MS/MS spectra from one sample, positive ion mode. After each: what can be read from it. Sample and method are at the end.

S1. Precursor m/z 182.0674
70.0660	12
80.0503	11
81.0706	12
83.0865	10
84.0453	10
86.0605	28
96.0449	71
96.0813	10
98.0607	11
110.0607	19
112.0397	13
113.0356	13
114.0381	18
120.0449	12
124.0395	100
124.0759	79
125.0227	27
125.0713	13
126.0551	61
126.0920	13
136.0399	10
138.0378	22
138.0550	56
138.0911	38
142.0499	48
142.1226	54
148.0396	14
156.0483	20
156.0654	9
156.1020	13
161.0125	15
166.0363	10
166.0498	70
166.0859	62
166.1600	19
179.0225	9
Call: The ion is C6H8N5O2+. This scan alone may not settle the call. Retention 5.1 min.

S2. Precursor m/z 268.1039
136.0619	100	C5H6N5+
190.0473	4
250.0688	13
268.1052	10	precursor
Call: [M+H]+ of C10H13N5O4; a weak lead is Adenosine, Nc1ncnc2c1ncn2C1OC(CO)C(O)C1O or something close to it. Confidence 0.60. Retention 5.1 min.
Chance of each structure for C10H13N5O4 [M+H]+: Adenosine, Nc1ncnc2c1ncn2C1OC(CO)C(O)C1O (0.36); something else (0.64)

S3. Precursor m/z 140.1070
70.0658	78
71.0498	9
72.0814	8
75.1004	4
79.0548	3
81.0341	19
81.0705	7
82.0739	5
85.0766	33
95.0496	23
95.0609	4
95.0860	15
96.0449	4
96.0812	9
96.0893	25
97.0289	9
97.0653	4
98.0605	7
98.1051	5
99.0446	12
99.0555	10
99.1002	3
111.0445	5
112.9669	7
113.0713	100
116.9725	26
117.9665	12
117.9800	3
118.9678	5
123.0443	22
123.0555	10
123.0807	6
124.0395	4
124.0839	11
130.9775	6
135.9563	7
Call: Ion C8H14NO+, likely [M+H]+ of C8H13NO; structure open. Much of the strong signal is not assigned to this ion. Retention 5.1 min.

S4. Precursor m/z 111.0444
79.0185	6	C5H3O+
79.0547	2
81.0705	2
83.0134	100	C4H3O2+
83.0497	38	C5H7O+
93.0705	3
94.0293	9
95.0496	8
101.0237	24
111.0443	48	precursor
Call: Ion formula probably C6H7O2+. Confidence 0.68. Retention 5.4 min.

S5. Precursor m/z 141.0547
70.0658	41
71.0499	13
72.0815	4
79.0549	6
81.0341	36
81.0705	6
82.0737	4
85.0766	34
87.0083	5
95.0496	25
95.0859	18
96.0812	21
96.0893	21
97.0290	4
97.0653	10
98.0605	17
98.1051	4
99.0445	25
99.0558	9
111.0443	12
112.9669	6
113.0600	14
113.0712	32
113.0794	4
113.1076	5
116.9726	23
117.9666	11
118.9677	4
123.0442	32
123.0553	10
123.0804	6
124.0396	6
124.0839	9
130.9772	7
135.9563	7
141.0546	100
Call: Neutral losses: H2O to 123.0442, C2H2O to 99.0445, CH2O2 to 95.0496, C2H4O2 to 81.0341. By mass alone: 123.0442 C7H7O2+, 113.0600 C6H9O2+, 111.0443 C6H7O2+, 99.0558 C4H7N2O+, 99.0445 C5H7O2+, 97.0653 C6H9O+, 95.0496 C6H7O+, 81.0705 C6H9+. Formula: undetermined. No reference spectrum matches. Retention 5.2 min.

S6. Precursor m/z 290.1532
70.0656	3
86.0969	4	C5H12N+
96.0447	4	C5H6NO+
101.0597	3
111.0447	5	C6H7O2+
121.1011	3
123.1164	2
125.0713	6	C6H9N2O+
138.0552	19	C7H8NO2+
144.0654	2
162.0760	5
168.0662	4
180.8094	2
181.0972	100	C9H13N2O2+
184.0962	4
201.8394	2
202.1079	3
226.1275	3
245.0951	26	C10H17N2O3S+
267.0492	2
Call: Ion formula probably C12H24N3O3S+. Confidence 0.62. Retention 5.4 min.

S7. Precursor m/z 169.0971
70.0658	100	C4H8N+
71.0691	37
72.0450	14	C3H6NO+
72.0662	4
72.0724	12
72.0814	9	C4H10N+
79.0545	4	C6H7+
83.0497	5	C5H7O+
84.0815	4
86.0972	9	C5H12N+
89.0715	8	C3H9N2O+
95.0496	5	C6H7O+
96.0812	6	C6H10N+
97.0653	9	C6H9O+
98.0604	15	C5H8NO+
98.0970	6	C6H12N+
99.0638	9
100.0649	12
100.0762	4	C5H10NO+
111.0444	7	C6H7O2+
112.0760	11	C6H10NO+
115.0868	42	C5H11N2O+
125.0600	7	C7H9O2+
125.0711	20	C6H9N2O+
126.0912	7	C7H12NO+
129.1024	24
139.0027	8
141.1022	4
143.0013	6
143.1082	9
153.0177	7
153.0543	6
153.0660	18	C7H9N2O2+
153.0909	4
153.1024	5
161.0121	22
Call: Ion C8H13N2O2+, likely [M+H]+ of C8H12N2O2; structure open. Confidence 0.76. Retention 5.2 min.
Chance of each structure for C8H12N2O2 [M+H]+: Cyclo(-Ala-Pro), CC1N=C(O)C2CCCN2C1=O (0.08); N-prop-2-enoylpyrrolidine-2-carboxamide, C=CC(=O)NC(=O)C1CCCN1 (0.07); something else (0.85)

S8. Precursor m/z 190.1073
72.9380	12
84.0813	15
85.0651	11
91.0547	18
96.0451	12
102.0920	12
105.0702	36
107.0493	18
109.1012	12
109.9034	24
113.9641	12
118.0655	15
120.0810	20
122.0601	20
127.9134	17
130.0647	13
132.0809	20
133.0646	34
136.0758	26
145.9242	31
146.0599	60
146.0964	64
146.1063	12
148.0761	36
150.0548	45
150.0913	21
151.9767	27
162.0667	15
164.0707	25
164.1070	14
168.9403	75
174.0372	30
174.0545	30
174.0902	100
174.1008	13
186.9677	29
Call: The ion is C8H16NO4+. This scan alone may not settle the call. Much of the strong signal is not assigned to this ion. Retention 5.3 min.

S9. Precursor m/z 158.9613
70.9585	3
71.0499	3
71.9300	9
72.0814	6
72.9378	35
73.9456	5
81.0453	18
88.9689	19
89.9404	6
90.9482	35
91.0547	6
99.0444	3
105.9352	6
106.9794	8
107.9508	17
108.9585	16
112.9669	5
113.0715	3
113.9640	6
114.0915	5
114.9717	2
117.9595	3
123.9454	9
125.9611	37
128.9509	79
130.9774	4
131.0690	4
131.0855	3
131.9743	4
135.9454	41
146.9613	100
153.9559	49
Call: Likely inorganic or metal-containing ion. Confidence 0.80. Retention 5.2 min.

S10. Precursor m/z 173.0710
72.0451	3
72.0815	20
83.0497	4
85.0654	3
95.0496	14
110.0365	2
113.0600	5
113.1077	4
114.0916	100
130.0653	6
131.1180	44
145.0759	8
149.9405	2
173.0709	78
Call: Ion formula probably C10H9N2O+. This ion alone may not settle the call. Much of the strong signal is not assigned to this ion. Retention 5.3 min.

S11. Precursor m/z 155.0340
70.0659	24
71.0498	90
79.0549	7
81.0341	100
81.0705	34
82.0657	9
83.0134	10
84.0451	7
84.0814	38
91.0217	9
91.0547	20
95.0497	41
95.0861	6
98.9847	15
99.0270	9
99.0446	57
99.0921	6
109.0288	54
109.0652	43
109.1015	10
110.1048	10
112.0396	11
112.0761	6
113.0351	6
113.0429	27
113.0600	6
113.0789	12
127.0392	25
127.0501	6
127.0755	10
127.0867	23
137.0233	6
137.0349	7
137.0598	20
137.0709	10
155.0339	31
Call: Neutral losses: CO to 127.0392, CH2O2 to 109.0288, C2H2O3 to 81.0341. By mass alone: 127.0392 C6H7O3+, 113.0351 C4H5N2O2+, 109.0288 C6H5O2+, 99.0446 C5H7O2+, 95.0497 C6H7O+. Formula: undetermined. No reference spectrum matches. Retention 5.4 min.

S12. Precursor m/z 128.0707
71.0498	10	C4H7O+
72.0814	3
78.0345	3
79.0184	5	C5H3O+
82.0374	9
82.0658	28	C5H8N+
83.0497	23	C5H7O+
86.0606	55	C4H8NO+
86.0969	5
96.0449	91	C5H6NO+
100.0762	10	C5H10NO+
110.0321	14
110.0604	32	C6H8NO+
111.0444	100	C6H7O2+
128.0707	83	precursor
Call: The ion is C6H10NO2+. This scan alone may not settle the call. Confidence 0.97. Retention 5.4 min.

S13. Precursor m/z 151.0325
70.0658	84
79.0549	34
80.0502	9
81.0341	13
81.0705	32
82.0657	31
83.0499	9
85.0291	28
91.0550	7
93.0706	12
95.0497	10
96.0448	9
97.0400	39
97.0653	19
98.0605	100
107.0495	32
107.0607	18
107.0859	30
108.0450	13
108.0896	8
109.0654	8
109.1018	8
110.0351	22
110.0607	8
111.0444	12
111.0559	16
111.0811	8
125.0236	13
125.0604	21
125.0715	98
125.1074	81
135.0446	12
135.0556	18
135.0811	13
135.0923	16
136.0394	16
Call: Ion formula probably C7H7N2S+. This scan alone may not settle the call. Much of the strong signal is not assigned to this ion. Retention 5.4 min.

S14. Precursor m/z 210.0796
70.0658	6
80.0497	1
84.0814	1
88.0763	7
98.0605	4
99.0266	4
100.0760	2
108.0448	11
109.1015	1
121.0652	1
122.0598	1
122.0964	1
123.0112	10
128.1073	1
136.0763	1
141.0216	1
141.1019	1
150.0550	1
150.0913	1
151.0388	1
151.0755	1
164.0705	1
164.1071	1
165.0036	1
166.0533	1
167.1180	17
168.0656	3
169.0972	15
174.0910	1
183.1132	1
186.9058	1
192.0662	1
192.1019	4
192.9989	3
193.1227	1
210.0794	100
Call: The ion is C7H16NO4S+. This scan alone may not settle the call. Retention 5.4 min.

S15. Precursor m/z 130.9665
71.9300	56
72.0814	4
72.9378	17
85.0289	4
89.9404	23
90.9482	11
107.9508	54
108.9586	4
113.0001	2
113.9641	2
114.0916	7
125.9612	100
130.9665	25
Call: Likely inorganic or metal-containing ion. Confidence 0.80. Retention 5.3 min.

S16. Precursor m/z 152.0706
79.0548	7	C6H7+
81.0704	4
82.0659	3
84.0448	2
84.0814	6
91.0548	5	C7H7+
92.0495	2
93.0703	11	C7H9+
95.0496	8	C6H7O+
96.0448	8	C5H6NO+
96.0812	2
105.0702	2
106.0657	3
107.0495	31	C7H7O+
107.0859	21
109.0653	2
109.1015	21
110.0604	100	C6H8NO+
124.0759	16	C7H10NO+
134.0601	11	C8H8NO+
135.0804	18
137.0835	6
152.0705	61	precursor
Call: The ion is C8H10NO2+. This scan alone may not settle the call. Confidence 0.96. Retention 5.1 min.

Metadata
Source: Streptomyces scabies
MS platform: Q Exactive
Study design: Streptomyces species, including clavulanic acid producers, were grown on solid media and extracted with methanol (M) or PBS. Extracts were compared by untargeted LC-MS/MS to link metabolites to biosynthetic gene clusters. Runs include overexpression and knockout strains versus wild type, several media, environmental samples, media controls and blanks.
Run details: genotype: wild type; extract: methanol; medium: MYM
Study: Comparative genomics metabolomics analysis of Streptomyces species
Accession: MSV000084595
